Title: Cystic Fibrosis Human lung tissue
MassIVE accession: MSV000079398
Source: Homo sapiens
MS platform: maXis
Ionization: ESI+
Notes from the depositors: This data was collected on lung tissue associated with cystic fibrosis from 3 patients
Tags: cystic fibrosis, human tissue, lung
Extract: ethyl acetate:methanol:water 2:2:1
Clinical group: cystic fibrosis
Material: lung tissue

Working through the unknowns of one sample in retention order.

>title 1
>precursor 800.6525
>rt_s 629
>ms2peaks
124.9982,71
146.9811,108
184.0712,999
185.0750,161
186.0764,77
327.2315,42 = C22H31O2+
599.5011,43
742.5654,38
796.6138,176
797.5991,178
798.6204,184
800.6484,139 = precursor
//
Ion C46H91NO7P+, likely [M+H]+ of C46H90NO7P; structure open. Class: Glycerophospholipids.

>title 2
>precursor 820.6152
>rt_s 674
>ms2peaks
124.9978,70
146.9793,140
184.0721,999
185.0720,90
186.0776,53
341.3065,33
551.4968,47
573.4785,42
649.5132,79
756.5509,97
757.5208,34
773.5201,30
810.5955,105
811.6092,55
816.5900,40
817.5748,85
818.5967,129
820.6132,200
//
Best ion formula, uncertain: C46H88NNaO7P+. Another ion of the same compound would help confirm this.

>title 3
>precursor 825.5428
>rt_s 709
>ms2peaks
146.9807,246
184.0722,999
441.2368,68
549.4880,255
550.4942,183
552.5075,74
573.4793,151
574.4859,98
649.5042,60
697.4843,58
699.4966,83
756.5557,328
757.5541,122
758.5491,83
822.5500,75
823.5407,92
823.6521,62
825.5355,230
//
Best ion formula, uncertain: C45H79NO10P+. The selected precursor is its M+1 isotope peak.

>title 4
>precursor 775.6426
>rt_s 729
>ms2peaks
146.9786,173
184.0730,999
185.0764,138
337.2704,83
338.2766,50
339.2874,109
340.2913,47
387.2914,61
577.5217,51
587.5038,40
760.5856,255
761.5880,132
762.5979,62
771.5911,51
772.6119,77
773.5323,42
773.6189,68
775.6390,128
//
Probably PC O-36:1, C44H88NO7P, as [M+H]+. The selected precursor is its M+1 isotope peak.

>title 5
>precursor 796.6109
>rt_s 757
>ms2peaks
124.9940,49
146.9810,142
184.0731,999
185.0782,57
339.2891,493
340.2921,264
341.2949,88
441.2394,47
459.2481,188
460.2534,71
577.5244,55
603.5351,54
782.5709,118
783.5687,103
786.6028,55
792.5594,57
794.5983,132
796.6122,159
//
A weak lead: PC O-38:5, C46H84NO7P, [M+H]+. The selected precursor is its M+2 isotope peak.

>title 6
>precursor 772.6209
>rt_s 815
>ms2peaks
184.0727,999
185.0762,60
195.0013,103
226.9469,98
385.2674,206 = C18H42O6P+
386.2705,67
390.2817,68
430.9093,58
508.2854,62
634.5355,57
756.5479,59
757.5485,75
759.5543,69
768.5463,119
769.5657,169
770.5114,259
770.5878,179
772.6220,82 = precursor
//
Ion C44H87NO7P+, likely [M+H]+ of C44H86NO7P; structure open. Class: Glycerophospholipids.

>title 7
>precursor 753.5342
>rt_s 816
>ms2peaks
98.9859,75
121.1024,48
146.9815,187
184.0723,999
185.0687,55
341.3019,57 = C21H41O3+
385.2751,58
495.4410,47
551.5106,57 = C34H67N2O3+
565.5245,73 = C35H69N2O3+
613.5651,79
697.4649,45
749.5196,63
750.5344,113
751.5385,66
753.5300,50 = precursor
//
A weak lead: PS 32:0, C38H74NO10P, [M+NH4]+.

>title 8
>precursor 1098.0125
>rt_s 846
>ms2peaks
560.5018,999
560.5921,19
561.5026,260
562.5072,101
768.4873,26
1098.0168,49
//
Ion formula C68H134N2NaO6+; adduct and structure open. Another ion of the same compound would help confirm this. Some main peaks are unassigned, so the spectrum may be mixed.

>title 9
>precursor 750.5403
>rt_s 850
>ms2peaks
119.0847,118 = C9H11+
120.9661,116
133.0974,126
184.0707,305
266.2805,131
279.2689,137 = C19H35O+
361.2711,665 = C23H37O3+
362.2767,209
364.2568,167 = C18H39NO4P+
387.2852,480 = C25H39O3+
390.2736,488 = C20H41NO4P+
484.2797,190 = C25H43NO6P+
609.5204,275 = C41H69O3+
610.5300,232 = C37H73NO3P+
746.5092,336
747.5084,783
748.5178,301
750.5394,999 = precursor
//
Ion formula C43H77NO7P+; adduct and structure open. Class: Glycerophospholipids.

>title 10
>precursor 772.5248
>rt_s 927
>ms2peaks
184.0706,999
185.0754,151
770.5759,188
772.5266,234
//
Best ion formula, uncertain: C45H75NO7P+.

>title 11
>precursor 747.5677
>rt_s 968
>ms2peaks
146.9811,35
164.0091,43 = C4H7NO4P+
184.0725,999
185.0785,89
359.2540,28
361.2754,75
364.2516,29
387.2866,68
390.2715,42
392.2971,39
585.5054,29
605.5452,82
606.5590,46
609.5217,59
705.4838,102
744.5575,134
745.5574,96
747.5597,66
//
Best ion formula, uncertain: C40H80N2O8P+. Another ion of the same compound would help confirm this.

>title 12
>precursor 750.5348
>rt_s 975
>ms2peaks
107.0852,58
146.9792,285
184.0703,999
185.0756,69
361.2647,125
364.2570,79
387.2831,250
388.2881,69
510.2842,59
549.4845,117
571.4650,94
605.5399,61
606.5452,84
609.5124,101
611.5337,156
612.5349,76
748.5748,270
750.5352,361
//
Losses from the precursor: C2H8NO4P to 609.5124. No confident formula. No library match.

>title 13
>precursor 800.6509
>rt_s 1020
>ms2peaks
146.9804,135
184.0714,999
185.0747,185
194.9978,63
307.3033,54
576.4993,45 = C36H66NO4+
621.4753,43
755.5013,49
756.4973,52
780.5452,74
788.5489,75
790.5371,114
796.5181,59
796.5895,100
797.6096,145
798.5430,134
798.6047,133
800.6477,118 = precursor
//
Ion C46H91NO7P+, likely [M+H]+ of C46H90NO7P; structure open. Class: Glycerophospholipids.
